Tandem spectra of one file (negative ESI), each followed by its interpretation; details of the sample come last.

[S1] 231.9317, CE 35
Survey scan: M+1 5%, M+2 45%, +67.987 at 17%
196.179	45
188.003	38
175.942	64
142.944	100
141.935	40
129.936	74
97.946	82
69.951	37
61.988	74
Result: Reads as inorganic or metal-containing ion. Estimated probability 0.80. RT = 2.3 min

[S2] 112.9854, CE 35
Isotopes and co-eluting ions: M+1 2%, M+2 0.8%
68.995	100	CF3- (loss of CO2)
Result: [M-H]- of C2HF3O2, probably Trifluoroacetic acid, O=C(O)C(F)(F)F. This scan alone may not settle the call. Estimated probability 0.76. RT = 2.3 min.
Ranked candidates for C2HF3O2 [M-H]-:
- 76% Trifluoroacetic acid, O=C(O)C(F)(F)F
- 24% not listed

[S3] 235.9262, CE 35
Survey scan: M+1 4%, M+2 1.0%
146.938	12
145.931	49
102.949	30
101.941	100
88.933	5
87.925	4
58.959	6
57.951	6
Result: Reads as inorganic or metal-containing ion. Estimated probability 0.80. RT = 2.3 min

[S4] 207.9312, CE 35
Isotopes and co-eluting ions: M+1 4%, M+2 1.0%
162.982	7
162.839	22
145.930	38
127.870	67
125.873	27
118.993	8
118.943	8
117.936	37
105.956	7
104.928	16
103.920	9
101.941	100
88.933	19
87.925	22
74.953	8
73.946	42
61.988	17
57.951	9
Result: Reads as inorganic or metal-containing ion. Estimated probability 0.80. RT = 2.3 min

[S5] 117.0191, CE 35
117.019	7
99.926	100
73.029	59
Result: [M-H]- of C4H6O4, probably Succinic acid, O=C(O)CCC(=O)O. The spectrum may be mixed. RT = 2.3 min

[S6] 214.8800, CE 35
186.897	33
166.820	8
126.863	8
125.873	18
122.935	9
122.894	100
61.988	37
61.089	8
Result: Reads as inorganic or metal-containing ion. This scan alone may not settle the call. Estimated probability 0.78. RT = 2.3 min

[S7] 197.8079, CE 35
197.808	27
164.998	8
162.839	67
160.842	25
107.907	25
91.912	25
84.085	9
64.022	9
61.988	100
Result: Reads as inorganic or metal-containing ion. This scan alone may not settle the call. Estimated probability 0.78. The spectrum may be mixed. RT = 2.3 min

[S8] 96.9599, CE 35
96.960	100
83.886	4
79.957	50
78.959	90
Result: Reads as inorganic or metal-containing ion. This scan alone may not settle the call. Estimated probability 0.78. RT = 2.2 min

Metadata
Sample origin: Vibrio cholerae
Mass spectrometer: Thermo Fusion Orbitrap
Material: bacterial cells
Method: rp neg
Strain: N16961 background
Data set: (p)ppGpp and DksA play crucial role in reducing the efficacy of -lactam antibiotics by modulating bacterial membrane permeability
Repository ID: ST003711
